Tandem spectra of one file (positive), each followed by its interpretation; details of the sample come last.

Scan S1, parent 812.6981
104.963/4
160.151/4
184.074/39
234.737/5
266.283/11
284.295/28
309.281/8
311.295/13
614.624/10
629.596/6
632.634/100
Mass differences fit C6H12O6 to 632.634. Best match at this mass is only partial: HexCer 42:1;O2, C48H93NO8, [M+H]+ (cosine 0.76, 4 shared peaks). Eluted at 23.6 min.

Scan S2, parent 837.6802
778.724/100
Composition C47H95N2NaO6P+; not identified further. This scan alone may not settle the call. Eluted at 24.0 min.

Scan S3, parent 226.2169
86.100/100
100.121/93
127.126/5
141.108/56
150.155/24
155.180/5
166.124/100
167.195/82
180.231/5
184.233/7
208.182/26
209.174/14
Best ion formula, uncertain: C14H28NO+. This scan alone may not settle the call. Eluted at 23.9 min.

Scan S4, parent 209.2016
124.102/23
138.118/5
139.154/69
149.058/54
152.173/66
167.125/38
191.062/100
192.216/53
Composition C13H25N2+; not identified further. This scan alone may not settle the call. Eluted at 24.5 min.

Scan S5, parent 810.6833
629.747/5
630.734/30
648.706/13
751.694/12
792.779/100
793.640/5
Composition C48H92NO8+; not identified further. This scan alone may not settle the call. Some main peaks are unassigned, so the spectrum may be mixed. Eluted at 23.3 min.

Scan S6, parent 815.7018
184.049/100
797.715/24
Best ion formula, uncertain: C47H96N2O6P+. Eluted at 24.2 min.

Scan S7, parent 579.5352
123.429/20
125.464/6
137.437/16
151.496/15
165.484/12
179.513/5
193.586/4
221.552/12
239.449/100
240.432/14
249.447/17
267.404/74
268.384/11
Composition C37H71O4+; not identified further. This scan alone may not settle the call. Eluted at 24.0 min.

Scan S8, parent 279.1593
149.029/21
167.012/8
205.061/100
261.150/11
Composition C16H23O4+; not identified further. This scan alone may not settle the call. Some main peaks are unassigned, so the spectrum may be mixed. Eluted at 23.7 min.

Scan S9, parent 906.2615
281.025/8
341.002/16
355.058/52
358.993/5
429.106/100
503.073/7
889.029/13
Reads as siloxane background ion. This scan alone may not settle the call. Eluted at 24.1 min.

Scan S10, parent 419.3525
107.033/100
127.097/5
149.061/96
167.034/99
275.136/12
Best ion formula, uncertain: C27H47O3+. This scan alone may not settle the call. Some main peaks are unassigned, so the spectrum may be mixed. Eluted at 23.2 min.

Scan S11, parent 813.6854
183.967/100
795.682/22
Best ion formula, uncertain: C47H94N2O6P+. This scan alone may not settle the call. Eluted at 23.3 min.

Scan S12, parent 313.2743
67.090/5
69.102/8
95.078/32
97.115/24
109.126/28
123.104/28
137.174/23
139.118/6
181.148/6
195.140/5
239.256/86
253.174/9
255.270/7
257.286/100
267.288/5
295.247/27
Best ion formula, uncertain: C19H37O3+. Eluted at 24.1 min.

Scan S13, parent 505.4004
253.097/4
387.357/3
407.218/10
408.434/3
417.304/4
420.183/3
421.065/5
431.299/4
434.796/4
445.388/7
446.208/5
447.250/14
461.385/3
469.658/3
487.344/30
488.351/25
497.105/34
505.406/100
Best ion formula, uncertain: C30H53N2O4+. This scan alone may not settle the call. Eluted at 24.2 min.

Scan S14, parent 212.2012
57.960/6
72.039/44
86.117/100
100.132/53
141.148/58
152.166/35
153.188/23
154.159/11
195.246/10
Best ion formula, uncertain: C13H26NO+. This scan alone may not settle the call. Some main peaks are unassigned, so the spectrum may be mixed. Eluted at 23.9 min.

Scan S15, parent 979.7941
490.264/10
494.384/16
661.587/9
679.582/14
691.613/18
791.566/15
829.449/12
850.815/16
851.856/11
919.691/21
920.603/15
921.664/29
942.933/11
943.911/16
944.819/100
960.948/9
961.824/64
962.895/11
Likely formula C60H108O8 ([M+Na]+, ion C60H108NaO8+). Eluted at 23.5 min.

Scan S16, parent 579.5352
95.086/40 (C7H11+)
96.089/3
97.101/16 (C7H13+)
109.102/30 (C8H13+)
110.105/2
111.117/8 (C8H15+)
123.117/20 (C9H15+)
124.121/2
125.133/3 (C9H17+)
137.133/11 (C10H17+)
151.149/5 (C11H19+)
165.165/3 (C12H21+)
221.228/3 (C16H29+)
239.238/16 (C16H31O+)
240.242/3
249.259/3 (C18H33+)
267.270/10 (C18H35O+)
579.538/100 (precursor)
Best ion formula, uncertain: C37H71O4+. Eluted at 24.0 min.

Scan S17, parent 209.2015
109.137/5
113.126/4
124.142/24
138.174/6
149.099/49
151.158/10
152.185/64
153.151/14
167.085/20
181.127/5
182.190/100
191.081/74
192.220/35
Best ion formula, uncertain: C13H25N2+. This scan alone may not settle the call. Eluted at 23.8 min.

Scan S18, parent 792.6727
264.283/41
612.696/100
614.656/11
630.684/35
Composition C48H90NO7+; not identified further. This scan alone may not settle the call. Some main peaks are unassigned, so the spectrum may be mixed. Eluted at 23.3 min.

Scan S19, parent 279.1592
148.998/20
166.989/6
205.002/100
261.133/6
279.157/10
Composition C16H23O4+; not identified further. This scan alone may not settle the call. Some main peaks are unassigned, so the spectrum may be mixed. Eluted at 24.3 min.

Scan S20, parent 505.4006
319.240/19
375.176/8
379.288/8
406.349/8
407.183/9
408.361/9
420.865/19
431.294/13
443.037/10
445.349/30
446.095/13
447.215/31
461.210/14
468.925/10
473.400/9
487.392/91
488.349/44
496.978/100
Best ion formula, uncertain: C30H53N2O4+. This scan alone may not settle the call. Eluted at 23.7 min.

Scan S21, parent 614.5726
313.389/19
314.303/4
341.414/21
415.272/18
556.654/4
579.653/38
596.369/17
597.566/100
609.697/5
Best ion formula, uncertain: C37H76NO5+. This scan alone may not settle the call. Eluted at 24.0 min.

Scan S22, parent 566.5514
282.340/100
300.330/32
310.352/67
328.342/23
Composition C36H72NO3+; not identified further. This scan alone may not settle the call. Some main peaks are unassigned, so the spectrum may be mixed. Eluted at 23.3 min.

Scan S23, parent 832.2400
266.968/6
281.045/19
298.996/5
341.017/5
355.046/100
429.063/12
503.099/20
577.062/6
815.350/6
Reads as siloxane background ion. This scan alone may not settle the call. Eluted at 23.4 min.

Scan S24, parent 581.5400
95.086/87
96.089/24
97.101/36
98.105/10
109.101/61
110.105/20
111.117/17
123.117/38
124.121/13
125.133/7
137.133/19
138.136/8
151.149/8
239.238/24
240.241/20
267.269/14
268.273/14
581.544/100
Best ion formula, uncertain: C37H71O4+. What was isolated is the M+2 isotope of that ion. Eluted at 24.0 min.

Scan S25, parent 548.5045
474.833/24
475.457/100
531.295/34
Composition C35H66NO3+; not identified further. This scan alone may not settle the call. Some main peaks are unassigned, so the spectrum may be mixed. Eluted at 23.2 min.

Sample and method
Instrument: LTQ Velos ETD
Run type: pooled QC
Method: LC-MS/MS lipidomics, positive mode
Study: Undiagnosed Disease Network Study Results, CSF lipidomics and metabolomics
